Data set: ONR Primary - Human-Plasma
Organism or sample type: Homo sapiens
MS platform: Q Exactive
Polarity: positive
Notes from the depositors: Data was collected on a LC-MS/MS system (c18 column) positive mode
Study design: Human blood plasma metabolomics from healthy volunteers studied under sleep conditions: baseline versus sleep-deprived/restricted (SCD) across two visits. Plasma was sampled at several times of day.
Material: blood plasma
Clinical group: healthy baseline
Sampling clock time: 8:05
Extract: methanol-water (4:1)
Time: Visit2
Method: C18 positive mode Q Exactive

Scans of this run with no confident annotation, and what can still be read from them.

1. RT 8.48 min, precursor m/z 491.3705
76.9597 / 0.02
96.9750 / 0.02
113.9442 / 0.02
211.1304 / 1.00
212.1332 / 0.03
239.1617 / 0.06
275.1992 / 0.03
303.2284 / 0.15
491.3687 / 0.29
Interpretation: Ranked ion formulas (unconfirmed): C28H52NaO5+ (score 0.13, explains 74%).

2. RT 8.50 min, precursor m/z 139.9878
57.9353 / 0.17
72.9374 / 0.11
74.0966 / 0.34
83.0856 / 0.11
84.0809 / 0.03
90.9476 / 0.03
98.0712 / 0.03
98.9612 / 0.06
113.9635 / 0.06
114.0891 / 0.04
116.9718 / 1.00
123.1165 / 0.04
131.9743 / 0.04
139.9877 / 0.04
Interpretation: Likely inorganic or metal-containing ion. This scan alone may not settle the call.

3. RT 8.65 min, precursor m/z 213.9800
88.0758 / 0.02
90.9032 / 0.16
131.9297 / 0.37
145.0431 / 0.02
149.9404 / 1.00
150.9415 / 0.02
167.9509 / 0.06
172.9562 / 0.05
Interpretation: Likely inorganic or metal-containing ion.

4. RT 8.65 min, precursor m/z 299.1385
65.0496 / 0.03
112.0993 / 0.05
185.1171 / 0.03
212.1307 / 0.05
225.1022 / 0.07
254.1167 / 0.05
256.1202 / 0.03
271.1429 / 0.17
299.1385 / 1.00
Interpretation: Neutral losses: CO to 271.1429, CH3NO to 254.1167. Best ion formula, uncertain: C17H19N2O3+.
Structure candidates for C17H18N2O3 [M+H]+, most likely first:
- CNc1cc(-c2cc(C(=O)OC)ccc2C)ccc1NC=O (11%)
- C=CNc1ccc(-c2ccc(NC=O)c(OC)c2)cc1OC (4%)
- something else (85%)

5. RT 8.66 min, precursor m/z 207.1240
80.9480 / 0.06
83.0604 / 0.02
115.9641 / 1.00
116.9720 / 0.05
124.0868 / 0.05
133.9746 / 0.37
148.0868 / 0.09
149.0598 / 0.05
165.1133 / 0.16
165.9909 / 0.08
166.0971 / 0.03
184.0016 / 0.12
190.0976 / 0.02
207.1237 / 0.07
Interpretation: Neutral losses: C2H2O to 165.1133. Best ion formula, uncertain: C10H15N4O+. Another ion of the same compound would help confirm this. Much of the strong signal is not assigned to this ion.

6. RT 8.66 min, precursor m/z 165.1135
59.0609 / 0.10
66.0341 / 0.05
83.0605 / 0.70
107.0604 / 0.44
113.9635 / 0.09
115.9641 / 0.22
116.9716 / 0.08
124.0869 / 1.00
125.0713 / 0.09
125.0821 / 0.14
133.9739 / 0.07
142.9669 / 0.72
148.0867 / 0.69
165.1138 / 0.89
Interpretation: Neutral losses: NH3 to 148.0867. Best ion formula, uncertain: C8H13N4+.

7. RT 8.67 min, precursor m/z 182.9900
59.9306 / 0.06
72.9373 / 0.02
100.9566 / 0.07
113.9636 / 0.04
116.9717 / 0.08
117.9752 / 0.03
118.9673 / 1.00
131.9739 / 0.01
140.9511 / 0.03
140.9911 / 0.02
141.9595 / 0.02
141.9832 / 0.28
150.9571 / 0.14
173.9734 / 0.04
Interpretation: Likely inorganic or metal-containing ion.

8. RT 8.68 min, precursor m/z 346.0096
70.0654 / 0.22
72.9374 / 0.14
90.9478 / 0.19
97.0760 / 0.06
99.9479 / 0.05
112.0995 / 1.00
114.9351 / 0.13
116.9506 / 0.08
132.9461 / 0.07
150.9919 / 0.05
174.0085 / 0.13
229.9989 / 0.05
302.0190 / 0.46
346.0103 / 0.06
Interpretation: Reads as iron adduct ion (FeC10H14N2O8+).

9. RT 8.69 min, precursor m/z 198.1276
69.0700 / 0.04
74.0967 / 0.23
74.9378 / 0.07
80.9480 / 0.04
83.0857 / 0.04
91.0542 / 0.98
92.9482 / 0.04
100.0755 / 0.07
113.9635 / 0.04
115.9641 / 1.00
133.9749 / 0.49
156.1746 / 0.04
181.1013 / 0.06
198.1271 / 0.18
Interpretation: Main product ions: 181.1013 C14H13+, 91.0542 C7H7+, 83.0857 C6H11+. Composition C14H16N+; not identified further.

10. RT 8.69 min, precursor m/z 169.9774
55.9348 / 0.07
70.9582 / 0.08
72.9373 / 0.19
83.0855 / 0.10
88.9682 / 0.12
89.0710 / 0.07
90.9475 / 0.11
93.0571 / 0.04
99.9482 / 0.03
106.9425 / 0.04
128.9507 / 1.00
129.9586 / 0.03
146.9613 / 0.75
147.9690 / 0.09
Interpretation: Likely inorganic or metal-containing ion.

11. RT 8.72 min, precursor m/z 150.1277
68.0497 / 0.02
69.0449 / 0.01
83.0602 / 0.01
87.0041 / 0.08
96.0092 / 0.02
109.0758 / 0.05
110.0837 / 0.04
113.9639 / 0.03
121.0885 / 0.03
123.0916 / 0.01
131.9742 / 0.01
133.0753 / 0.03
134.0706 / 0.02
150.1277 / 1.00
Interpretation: Best ion formula, uncertain: C10H16N+.

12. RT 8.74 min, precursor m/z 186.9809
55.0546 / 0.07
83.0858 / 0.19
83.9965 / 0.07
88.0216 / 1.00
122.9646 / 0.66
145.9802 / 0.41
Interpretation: Neutral losses: CH2O2 + H2O to 122.9646.

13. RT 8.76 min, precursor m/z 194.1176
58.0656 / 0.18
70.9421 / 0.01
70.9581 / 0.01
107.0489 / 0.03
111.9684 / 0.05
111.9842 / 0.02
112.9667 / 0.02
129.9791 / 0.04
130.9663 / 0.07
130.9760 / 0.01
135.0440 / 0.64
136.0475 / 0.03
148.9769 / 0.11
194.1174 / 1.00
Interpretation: Neutral losses: C3H9N to 135.0440. Composition C11H16NO2+; not identified further. This scan alone may not settle the call.
Structure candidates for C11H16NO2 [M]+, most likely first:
- (4-carboxyphenyl)methyl-trimethylazanium, C[N+](C)(C)Cc1ccc(C(=O)O)cc1 (47%)
- something else (53%)

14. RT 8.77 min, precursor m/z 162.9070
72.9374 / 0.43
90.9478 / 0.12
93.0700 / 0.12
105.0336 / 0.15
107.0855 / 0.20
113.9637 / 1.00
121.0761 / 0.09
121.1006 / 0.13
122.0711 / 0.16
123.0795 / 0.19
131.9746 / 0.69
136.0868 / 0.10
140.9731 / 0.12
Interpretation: Likely inorganic or metal-containing ion.

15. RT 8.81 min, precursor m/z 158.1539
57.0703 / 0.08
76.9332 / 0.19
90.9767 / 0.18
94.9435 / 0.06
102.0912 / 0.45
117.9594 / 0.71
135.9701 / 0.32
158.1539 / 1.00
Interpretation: Neutral losses: C4H8 to 102.0912. Likely formula C9H19NO ([M+H]+, ion C9H20NO+).
